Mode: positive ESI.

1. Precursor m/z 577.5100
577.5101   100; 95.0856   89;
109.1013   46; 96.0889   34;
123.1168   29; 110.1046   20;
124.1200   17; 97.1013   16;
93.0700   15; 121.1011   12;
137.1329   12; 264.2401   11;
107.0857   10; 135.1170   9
Fragments with one fitting formula: 137.1329 C10H17+, 135.1170 C10H15+, 123.1168 C9H15+, 121.1011 C9H13+, 109.1013 C8H13+, 107.0857 C8H11+, 97.1013 C7H13+, 95.0856 C7H11+, 93.0700 C7H9+. tR 43.2 min.

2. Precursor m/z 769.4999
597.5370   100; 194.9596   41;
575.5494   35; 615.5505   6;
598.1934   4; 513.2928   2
Ion formula probably C42H74O10P+. A better scan would help confirm this. tR 43.3 min.

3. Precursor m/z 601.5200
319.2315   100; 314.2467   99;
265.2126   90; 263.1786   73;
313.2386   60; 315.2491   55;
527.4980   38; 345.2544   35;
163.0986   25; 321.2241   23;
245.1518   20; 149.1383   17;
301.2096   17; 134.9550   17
Ion formula probably C39H69O4+. A better scan would help confirm this. tR 43.3 min.

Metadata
Organism or sample type: Mus musculus
Mass spectrometer: LTQ Orbitrap Velos
Material: lung
Time: 7 days
Method: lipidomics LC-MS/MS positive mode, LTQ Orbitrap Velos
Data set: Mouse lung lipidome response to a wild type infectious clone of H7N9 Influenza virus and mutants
